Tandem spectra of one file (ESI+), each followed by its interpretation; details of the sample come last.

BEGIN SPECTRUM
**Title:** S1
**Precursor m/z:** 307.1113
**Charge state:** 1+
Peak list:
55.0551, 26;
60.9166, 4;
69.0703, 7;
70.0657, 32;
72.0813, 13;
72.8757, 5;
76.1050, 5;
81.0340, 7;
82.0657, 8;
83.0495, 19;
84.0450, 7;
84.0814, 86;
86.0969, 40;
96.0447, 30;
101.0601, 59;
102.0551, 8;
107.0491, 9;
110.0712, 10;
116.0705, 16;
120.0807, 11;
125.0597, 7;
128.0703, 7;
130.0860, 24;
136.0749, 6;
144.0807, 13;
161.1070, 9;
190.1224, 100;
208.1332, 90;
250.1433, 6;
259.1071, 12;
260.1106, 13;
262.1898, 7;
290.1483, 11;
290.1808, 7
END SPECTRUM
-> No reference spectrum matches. Tentative formulas, best first: C15H19N2O3S+, score 0.26. Low-mass fragments fit 144.0807 C10H10N+, 125.0597 C7H9O2+, 120.0807 C8H10N+, 116.0705 C5H10NO2+, 110.0712 C5H8N3+, 107.0491 C7H7O+, 102.0551 C4H8NO2+, 101.0601 C5H9O2+, 96.0447 C5H6NO+, 86.0969 C5H12N+, 84.0814 C5H10N+, 84.0450 C4H6NO+, 83.0495 C5H7O+, 82.0657 C5H8N+, 81.0340 C5H5O+, 72.0813 C4H10N+, 70.0657 C4H8N+, 69.0703 C5H9+. Commonly read as 86.0969 (leucine or isoleucine immonium), 84.0814 (lysine or pipecolate immonium), 70.0657 (proline immonium), though other structures fit. Retention time: 154 s.

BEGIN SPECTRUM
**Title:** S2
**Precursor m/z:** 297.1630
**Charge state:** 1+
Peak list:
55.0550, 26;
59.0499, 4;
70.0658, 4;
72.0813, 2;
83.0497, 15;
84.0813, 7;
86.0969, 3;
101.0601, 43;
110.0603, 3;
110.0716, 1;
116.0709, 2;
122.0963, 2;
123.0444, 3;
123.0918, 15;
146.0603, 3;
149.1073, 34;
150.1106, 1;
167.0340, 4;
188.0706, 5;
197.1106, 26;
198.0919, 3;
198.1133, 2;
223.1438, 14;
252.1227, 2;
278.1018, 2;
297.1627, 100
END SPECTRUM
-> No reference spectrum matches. Tentative formulas, best first: C15H25N2O2S+, score 0.49. Low-mass fragments fit 149.1073 C9H13N2+, 123.0918 C7H11N2+, 123.0444 C7H7O2+, 116.0709 C5H10NO2+, 110.0603 C6H8NO+, 101.0601 C5H9O2+, 86.0969 C5H12N+, 84.0813 C5H10N+, 83.0497 C5H7O+, 70.0658 C4H8N+, 59.0499 C3H7O+. Commonly read as 84.0813 (lysine or pipecolate immonium), though other structures fit. Retention time: 154 s.

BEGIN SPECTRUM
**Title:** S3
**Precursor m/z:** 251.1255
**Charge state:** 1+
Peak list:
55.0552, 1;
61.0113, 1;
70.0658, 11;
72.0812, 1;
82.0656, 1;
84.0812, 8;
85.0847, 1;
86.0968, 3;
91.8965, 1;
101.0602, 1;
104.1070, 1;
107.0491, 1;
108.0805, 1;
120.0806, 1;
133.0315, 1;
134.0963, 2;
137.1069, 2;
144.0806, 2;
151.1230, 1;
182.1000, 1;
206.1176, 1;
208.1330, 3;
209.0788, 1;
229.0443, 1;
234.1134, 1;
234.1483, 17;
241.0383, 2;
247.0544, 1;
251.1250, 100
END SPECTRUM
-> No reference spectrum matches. No formula scored well. Low-mass fragments fit 144.0806 C10H10N+, 134.0963 C9H12N+, 120.0806 C8H10N+, 108.0805 C7H10N+, 104.1070 C5H14NO+, 101.0602 C5H9O2+, 86.0968 C5H12N+, 84.0812 C5H10N+, 82.0656 C5H8N+, 72.0812 C4H10N+, 70.0658 C4H8N+. Commonly read as 86.0968 (leucine or isoleucine immonium), 84.0812 (lysine or pipecolate immonium), 70.0658 (proline immonium), though other structures fit. Retention time: 156 s.

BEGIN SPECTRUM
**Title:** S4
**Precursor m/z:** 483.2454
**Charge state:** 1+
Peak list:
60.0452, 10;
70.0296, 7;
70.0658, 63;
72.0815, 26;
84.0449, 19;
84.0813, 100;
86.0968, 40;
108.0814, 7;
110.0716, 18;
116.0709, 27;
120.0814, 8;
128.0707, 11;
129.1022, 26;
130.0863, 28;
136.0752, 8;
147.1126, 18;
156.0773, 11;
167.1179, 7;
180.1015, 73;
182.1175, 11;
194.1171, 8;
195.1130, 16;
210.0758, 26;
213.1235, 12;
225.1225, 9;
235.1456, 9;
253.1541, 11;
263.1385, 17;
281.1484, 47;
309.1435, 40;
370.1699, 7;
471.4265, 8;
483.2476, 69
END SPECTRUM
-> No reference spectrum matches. No formula scored well. Low-mass fragments fit 156.0773 C6H10N3O2+, 147.1126 C6H15N2O2+, 130.0863 C6H12NO2+, 129.1022 C6H13N2O+, 128.0707 C6H10NO2+, 120.0814 C8H10N+, 116.0709 C5H10NO2+, 110.0716 C5H8N3+, 108.0814 C7H10N+, 86.0968 C5H12N+, 84.0813 C5H10N+, 84.0449 C4H6NO+, 72.0815 C4H10N+, 70.0658 C4H8N+, 60.0452 C2H6NO+. Commonly read as 110.0716 (histidine immonium), 86.0968 (leucine or isoleucine immonium), 84.0813 (lysine or pipecolate immonium), though other structures fit. Retention time: 156 s.

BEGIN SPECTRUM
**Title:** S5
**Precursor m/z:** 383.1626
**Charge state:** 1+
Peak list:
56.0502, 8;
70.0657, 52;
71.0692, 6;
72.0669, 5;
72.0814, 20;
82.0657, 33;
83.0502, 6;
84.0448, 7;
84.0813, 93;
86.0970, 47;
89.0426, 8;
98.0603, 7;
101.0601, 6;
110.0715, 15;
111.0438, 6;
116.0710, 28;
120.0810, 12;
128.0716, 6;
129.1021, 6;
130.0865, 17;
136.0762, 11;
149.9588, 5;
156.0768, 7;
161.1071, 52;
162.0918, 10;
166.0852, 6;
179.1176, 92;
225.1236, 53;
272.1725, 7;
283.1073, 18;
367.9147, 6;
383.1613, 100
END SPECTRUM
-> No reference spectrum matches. Tentative formulas, best first: C18H27N2O5S+, score 0.41. Low-mass fragments fit 161.1071 C10H13N2+, 156.0768 C6H10N3O2+, 136.0762 C8H10NO+, 130.0865 C6H12NO2+, 120.0810 C8H10N+, 116.0710 C5H10NO2+, 110.0715 C5H8N3+, 101.0601 C5H9O2+, 98.0603 C5H8NO+, 86.0970 C5H12N+, 84.0813 C5H10N+, 84.0448 C4H6NO+, 82.0657 C5H8N+, 72.0814 C4H10N+, 70.0657 C4H8N+, 56.0502 C3H6N+. Commonly read as 110.0715 (histidine immonium), 86.0970 (leucine or isoleucine immonium), 84.0813 (lysine or pipecolate immonium), though other structures fit. Retention time: 157 s.

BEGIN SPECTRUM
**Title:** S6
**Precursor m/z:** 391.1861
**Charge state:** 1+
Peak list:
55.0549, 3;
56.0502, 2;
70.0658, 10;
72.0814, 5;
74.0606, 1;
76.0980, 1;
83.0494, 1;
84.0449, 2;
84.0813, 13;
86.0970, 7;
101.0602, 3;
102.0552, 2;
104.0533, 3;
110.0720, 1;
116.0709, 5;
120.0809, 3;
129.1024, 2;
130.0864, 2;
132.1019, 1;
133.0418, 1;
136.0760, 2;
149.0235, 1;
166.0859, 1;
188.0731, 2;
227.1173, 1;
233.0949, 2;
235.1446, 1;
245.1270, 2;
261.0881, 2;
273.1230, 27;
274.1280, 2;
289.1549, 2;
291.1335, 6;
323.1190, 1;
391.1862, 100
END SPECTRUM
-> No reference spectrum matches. Tentative formulas, best first: C20H27N2O6+, score 0.68. The first would be C20H26N2O6 as [M+H]+. Under C20H27N2O6+: main product ions: 291.1335 C15H19N2O4+, 289.1549 C16H21N2O3+, 273.1230 C15H17N2O3+, 261.0881 C13H13N2O4+, 235.1446 C13H19N2O2+, 149.0235 C8H5O3+, 136.0760 C8H10NO+, 132.1019 C6H14NO2+, 130.0864 C6H12NO2+, 129.1024 C6H13N2O+, 120.0809 C8H10N+, 116.0709 C5H10NO2+, 102.0552 C4H8NO2+, 101.0602 C5H9O2+, 86.0970 C5H12N+, 84.0813 C5H10N+, 84.0449 C4H6NO+, 83.0494 C5H7O+, 74.0606 C3H8NO+, 72.0814 C4H10N+, 70.0658 C4H8N+, 56.0502 C3H6N+, 55.0549 C4H7+. Retention time: 157 s.

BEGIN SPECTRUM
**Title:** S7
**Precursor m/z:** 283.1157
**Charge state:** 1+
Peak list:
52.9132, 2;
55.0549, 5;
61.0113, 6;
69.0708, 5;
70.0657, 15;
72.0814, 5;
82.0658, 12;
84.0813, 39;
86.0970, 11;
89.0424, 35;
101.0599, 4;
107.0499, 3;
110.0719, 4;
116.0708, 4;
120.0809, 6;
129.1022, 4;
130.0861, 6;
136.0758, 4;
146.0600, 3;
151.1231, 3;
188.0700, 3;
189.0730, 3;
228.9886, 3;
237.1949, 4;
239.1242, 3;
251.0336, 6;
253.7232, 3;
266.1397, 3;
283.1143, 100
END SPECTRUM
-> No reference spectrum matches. No formula scored well. Low-mass fragments fit 151.1231 C9H15N2+, 136.0758 C8H10NO+, 129.1022 C6H13N2O+, 120.0809 C8H10N+, 116.0708 C5H10NO2+, 107.0499 C7H7O+, 101.0599 C5H9O2+, 86.0970 C5H12N+, 84.0813 C5H10N+, 82.0658 C5H8N+, 72.0814 C4H10N+, 70.0657 C4H8N+, 55.0549 C4H7+. Commonly read as 86.0970 (leucine or isoleucine immonium), 84.0813 (lysine or pipecolate immonium), 70.0657 (proline immonium), though other structures fit. Retention time: 157 s.

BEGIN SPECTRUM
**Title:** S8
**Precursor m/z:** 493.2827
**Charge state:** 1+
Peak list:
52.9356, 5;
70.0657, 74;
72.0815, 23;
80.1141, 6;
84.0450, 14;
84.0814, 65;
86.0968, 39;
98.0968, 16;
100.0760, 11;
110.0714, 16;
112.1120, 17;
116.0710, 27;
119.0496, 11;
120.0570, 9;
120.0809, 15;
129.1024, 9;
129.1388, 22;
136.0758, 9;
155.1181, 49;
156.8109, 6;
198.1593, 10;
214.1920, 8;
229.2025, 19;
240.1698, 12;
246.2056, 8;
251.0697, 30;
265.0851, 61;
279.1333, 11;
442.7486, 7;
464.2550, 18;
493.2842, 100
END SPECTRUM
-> Tentative composition C28H37N4O4+. Retention time: 157 s.
Peak formulas, by exact mass: m/z 493.2842 precursor; m/z 464.2550 C27H34N3O4+ (loss of CH3N); m/z 265.0851 C15H11N3O2+•; m/z 229.2025 C11H25N4O+; m/z 214.1920 C11H24N3O+; m/z 155.1181 C8H15N2O+; m/z 136.0758 C8H10NO+; m/z 129.1388 C7H17N2+; m/z 129.1024 C6H13N2O+; m/z 120.0809 C8H10N+; m/z 120.0570 C8H8O+•; m/z 119.0496 C8H7O+; m/z 116.0710 C5H10NO2+; m/z 112.1120 C7H14N+; m/z 110.0714 C5H8N3+; m/z 100.0760 C5H10NO+; m/z 98.0968 C6H12N+; m/z 86.0968 C5H12N+; m/z 84.0814 C5H10N+; m/z 84.0450 C4H6NO+; m/z 72.0815 C4H10N+; m/z 70.0657 C4H8N+
Structure candidates for C28H36N4O4 [M+H]+, most likely first: 0.21 O=C1C2c3cc(ccc3OC2c2ccc(O)cc2)C2CC(O)=NCCCN1CCCCNCCCN2; 0.79 something else

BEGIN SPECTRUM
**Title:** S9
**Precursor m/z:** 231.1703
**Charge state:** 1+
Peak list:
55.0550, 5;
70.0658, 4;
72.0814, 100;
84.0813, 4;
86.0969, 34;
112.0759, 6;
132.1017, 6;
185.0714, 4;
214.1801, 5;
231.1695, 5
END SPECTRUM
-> Ion C11H23N2O3+, likely [M+H]+ of C11H22N2O3; structure open. Likely class: Carboxylic acids and derivatives. Retention time: 158 s.
Peak formulas, by exact mass: m/z 231.1695 precursor; m/z 132.1017 C6H14NO2+ (loss of C5H9NO); m/z 112.0759 C6H10NO+; m/z 86.0969 C5H12N+; m/z 84.0813 C5H10N+; m/z 72.0814 C4H10N+; m/z 55.0550 C4H7+
Structure candidates for C11H22N2O3 [M+H]+, most likely first: 0.12 Valylleucine, CC(C)CC(NC(=O)C(N)C(C)C)C(=O)O; 0.07 ValylIsoleucine, CCC(C)C(NC(=O)C(N)C(C)C)C(=O)O; 0.81 something else

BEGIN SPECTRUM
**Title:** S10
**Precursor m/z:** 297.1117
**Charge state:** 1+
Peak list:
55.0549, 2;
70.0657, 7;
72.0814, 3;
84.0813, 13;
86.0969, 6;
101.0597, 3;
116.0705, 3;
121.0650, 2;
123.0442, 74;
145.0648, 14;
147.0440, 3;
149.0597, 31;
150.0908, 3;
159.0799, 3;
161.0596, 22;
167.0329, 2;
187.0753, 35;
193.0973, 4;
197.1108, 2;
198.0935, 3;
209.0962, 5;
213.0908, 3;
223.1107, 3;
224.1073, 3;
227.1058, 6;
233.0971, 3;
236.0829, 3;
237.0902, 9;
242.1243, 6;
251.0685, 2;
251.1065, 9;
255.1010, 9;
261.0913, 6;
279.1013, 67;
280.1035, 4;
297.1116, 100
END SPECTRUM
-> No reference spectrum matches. No formula scored well. Precursor loses H2O to 279.1013, C2H2O to 255.1010, CH2O2 to 251.1065, C2H4O2 to 237.0902. Low-mass fragments fit 123.0442 C7H7O2+, 86.0969 C5H12N+, 84.0813 C5H10N+, 70.0657 C4H8N+. Commonly read as 84.0813 (lysine or pipecolate immonium), though other structures fit. Retention time: 158 s.

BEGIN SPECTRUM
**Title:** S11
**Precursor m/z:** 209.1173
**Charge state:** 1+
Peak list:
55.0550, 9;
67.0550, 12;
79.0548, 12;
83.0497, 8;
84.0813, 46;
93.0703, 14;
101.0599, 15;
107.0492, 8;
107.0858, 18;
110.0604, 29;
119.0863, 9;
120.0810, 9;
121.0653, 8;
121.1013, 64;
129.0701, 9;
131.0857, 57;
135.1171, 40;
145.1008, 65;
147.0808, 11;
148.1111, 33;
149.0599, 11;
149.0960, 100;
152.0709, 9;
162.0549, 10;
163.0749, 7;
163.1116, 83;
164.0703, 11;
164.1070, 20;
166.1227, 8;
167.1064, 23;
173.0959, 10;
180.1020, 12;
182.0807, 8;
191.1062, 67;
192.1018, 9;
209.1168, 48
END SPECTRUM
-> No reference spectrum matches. No formula scored well. Precursor loses H2O to 191.1062, CH2O2 to 163.1116, C2H4O2 to 149.0960, CH2O2 + H2O to 145.1008. Low-mass fragments fit 164.1070 C10H14NO+, 152.0709 C8H10NO2+, 149.0960 C10H13O+, 135.1171 C10H15+, 131.0857 C10H11+, 121.1013 C9H13+, 121.0653 C8H9O+, 119.0863 C9H11+, 107.0858 C8H11+, 107.0492 C7H7O+, 101.0599 C5H9O2+, 93.0703 C7H9+, 84.0813 C5H10N+, 83.0497 C5H7O+, 79.0548 C6H7+, 67.0550 C5H7+. Commonly read as 84.0813 (lysine or pipecolate immonium), though other structures fit. Retention time: 159 s.

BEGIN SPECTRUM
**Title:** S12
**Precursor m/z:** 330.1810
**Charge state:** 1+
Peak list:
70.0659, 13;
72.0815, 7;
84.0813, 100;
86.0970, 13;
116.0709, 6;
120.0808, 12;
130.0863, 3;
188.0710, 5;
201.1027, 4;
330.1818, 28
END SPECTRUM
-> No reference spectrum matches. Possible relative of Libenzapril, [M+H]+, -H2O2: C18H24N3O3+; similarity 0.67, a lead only. Tentative formulas, best first: C18H24N3O3+, score 0.76. The first would be C18H23N3O3 as [M+H]+. Under C18H24N3O3+: peaks explained: 201.1027 C12H13N2O+, 188.0710 C11H10NO2+, 120.0808 C8H10N+, 116.0709 C5H10NO2+, 86.0970 C5H12N+, 84.0813 C5H10N+, 72.0815 C4H10N+, 70.0659 C4H8N+. Retention time: 159 s.

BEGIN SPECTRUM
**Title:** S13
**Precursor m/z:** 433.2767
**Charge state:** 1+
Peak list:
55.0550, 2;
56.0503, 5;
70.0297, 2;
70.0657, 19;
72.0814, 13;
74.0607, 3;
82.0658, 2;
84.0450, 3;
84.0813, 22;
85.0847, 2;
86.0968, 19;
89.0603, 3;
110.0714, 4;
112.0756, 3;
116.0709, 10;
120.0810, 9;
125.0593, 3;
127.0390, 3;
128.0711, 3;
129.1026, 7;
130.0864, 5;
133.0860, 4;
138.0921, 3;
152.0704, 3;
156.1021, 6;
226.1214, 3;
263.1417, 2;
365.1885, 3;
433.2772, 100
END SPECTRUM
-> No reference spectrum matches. Tentative formulas, best first: C18H37N6O6+, score 0.15. Low-mass fragments fit 156.1021 C8H14NO2+, 138.0921 C8H12NO+, 133.0860 C6H13O3+, 130.0864 C6H12NO2+, 129.1026 C6H13N2O+, 128.0711 C6H10NO2+, 127.0390 C6H7O3+, 120.0810 C8H10N+, 116.0709 C5H10NO2+, 112.0756 C6H10NO+, 110.0714 C5H8N3+, 89.0603 C4H9O2+, 86.0968 C5H12N+, 84.0813 C5H10N+, 84.0450 C4H6NO+, 82.0658 C5H8N+, 74.0607 C3H8NO+, 72.0814 C4H10N+, 70.0657 C4H8N+. Commonly read as 133.0860 (polyethylene glycol unit), 120.0810 (phenylalanine immonium), 110.0714 (histidine immonium), though other structures fit. Retention time: 159 s.

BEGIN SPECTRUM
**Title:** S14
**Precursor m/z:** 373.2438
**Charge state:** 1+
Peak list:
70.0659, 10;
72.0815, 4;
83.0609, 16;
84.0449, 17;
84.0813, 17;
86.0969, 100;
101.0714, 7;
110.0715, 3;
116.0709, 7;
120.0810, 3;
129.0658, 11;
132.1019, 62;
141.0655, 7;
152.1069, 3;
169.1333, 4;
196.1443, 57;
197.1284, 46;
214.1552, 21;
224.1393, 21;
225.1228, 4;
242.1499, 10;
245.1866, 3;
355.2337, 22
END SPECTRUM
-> [M+H]+ of C17H32N4O5; a weak lead is Gln-Leu-Ile, CCC(C)C(NC(=O)C(CC(C)C)NC(=O)C(N)CCC(N)=O)C(=O)O or something close to it. Retention time: 159 s.
Peak formulas, by exact mass: m/z 355.2337 C17H31N4O4+ (loss of H2O); m/z 242.1499 C11H20N3O3+; m/z 224.1393 C11H18N3O2+; m/z 214.1552 C10H20N3O2+; m/z 197.1284 C10H17N2O2+; m/z 196.1443 C10H18N3O+; m/z 141.0655 C6H9N2O2+; m/z 132.1019 C6H14NO2+; m/z 129.0658 C5H9N2O2+; m/z 116.0709 C5H10NO2+; m/z 101.0714 C4H9N2O+; m/z 86.0969 C5H12N+; m/z 84.0813 C5H10N+; m/z 84.0449 C4H6NO+; m/z 83.0609 C4H7N2+; m/z 72.0815 C4H10N+; m/z 70.0659 C4H8N+
Structure candidates for C17H32N4O5 [M+H]+, most likely first: 0.08 Gln-Ile-Leu, CCC(C)C(NC(=O)C(N)CCC(N)=O)C(=O)NC(CC(C)C)C(=O)O; 0.05 Gln-Leu-Ile, CCC(C)C(NC(=O)C(CC(C)C)NC(=O)C(N)CCC(N)=O)C(=O)O; 0.05 Gln-Leu-Leu, CC(C)CC(NC(=O)C(CC(C)C)NC(=O)C(N)CCC(N)=O)C(=O)O; 0.82 something else

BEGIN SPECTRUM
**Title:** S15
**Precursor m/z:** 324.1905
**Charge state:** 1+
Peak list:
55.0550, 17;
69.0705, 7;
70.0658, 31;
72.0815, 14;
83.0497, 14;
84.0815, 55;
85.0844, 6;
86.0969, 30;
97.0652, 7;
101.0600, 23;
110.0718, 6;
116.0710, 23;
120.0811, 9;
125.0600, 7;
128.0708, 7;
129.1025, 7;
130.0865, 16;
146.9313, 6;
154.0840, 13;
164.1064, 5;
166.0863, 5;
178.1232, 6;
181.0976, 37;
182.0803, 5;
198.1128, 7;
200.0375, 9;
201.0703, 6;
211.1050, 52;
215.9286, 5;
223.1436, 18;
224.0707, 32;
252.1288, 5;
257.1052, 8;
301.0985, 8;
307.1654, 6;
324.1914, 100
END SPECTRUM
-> Ion C14H27N3NaO4+, likely [M+Na]+ of C14H27N3O4; structure open. A better scan would help confirm this. Retention time: 159 s.
Peak formulas, by exact mass: m/z 324.1914 precursor; m/z 223.1436 C12H19N2O2+; m/z 211.1050 C8H16N2NaO3+; m/z 198.1128 C10H16NO3+; m/z 181.0976 C9H13N2O2+; m/z 178.1232 C11H16NO+; m/z 166.0863 C9H12NO2+; m/z 164.1064 C10H14NO+; m/z 154.0840 C6H13NNaO2+; m/z 130.0865 C6H12NO2+; m/z 129.1025 C6H13N2O+; m/z 128.0708 C6H10NO2+; m/z 125.0600 C7H9O2+; m/z 120.0811 C8H10N+; m/z 116.0710 C5H10NO2+; m/z 110.0718 C5H8N3+; m/z 101.0600 C5H9O2+; m/z 97.0652 C6H9O+; m/z 86.0969 C5H12N+; m/z 84.0815 C5H10N+; m/z 83.0497 C5H7O+; m/z 72.0815 C4H10N+; m/z 70.0658 C4H8N+; m/z 69.0705 C5H9+; m/z 55.0550 C4H7+

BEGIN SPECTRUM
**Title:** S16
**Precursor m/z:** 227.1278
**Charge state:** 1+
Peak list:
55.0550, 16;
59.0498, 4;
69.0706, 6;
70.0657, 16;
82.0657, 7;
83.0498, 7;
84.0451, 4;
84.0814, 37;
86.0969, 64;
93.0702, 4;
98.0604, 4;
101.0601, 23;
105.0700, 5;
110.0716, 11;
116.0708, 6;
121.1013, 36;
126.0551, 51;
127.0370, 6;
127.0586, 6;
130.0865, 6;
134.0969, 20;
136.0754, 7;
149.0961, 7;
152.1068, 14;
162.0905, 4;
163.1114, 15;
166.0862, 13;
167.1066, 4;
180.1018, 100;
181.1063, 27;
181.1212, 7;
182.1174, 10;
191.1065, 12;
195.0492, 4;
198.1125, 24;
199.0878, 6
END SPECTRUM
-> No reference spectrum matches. No formula scored well. Precursor loses 2 H2O to 191.1065, CH2O2 + H2O to 163.1114. Low-mass fragments fit 149.0961 C10H13O+, 134.0969 C9H12N+, 121.1013 C9H13+, 110.0716 C5H8N3+, 101.0601 C5H9O2+, 86.0969 C5H12N+, 84.0814 C5H10N+, 83.0498 C5H7O+, 82.0657 C5H8N+, 70.0657 C4H8N+, 69.0706 C5H9+. Commonly read as 86.0969 (leucine or isoleucine immonium), 84.0814 (lysine or pipecolate immonium), 70.0657 (proline immonium), though other structures fit. Retention time: 159 s.

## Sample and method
Organism: Rattus norvegicus
Mass spectrometer: Q Exactive
Sample metadata: time: time point 1; extract: methanol-water methanol-water (1:1); strain: Sprague Dawley; treatment: prebiotic diet (GOS and polydextrose); method: C18 reverse phase, positive mode, Q Exactive; material: feces; latitude and longitude as deposited: 42.06 N, 87.67 W
Project: ONR Primary - Stool and Plasma
Keywords: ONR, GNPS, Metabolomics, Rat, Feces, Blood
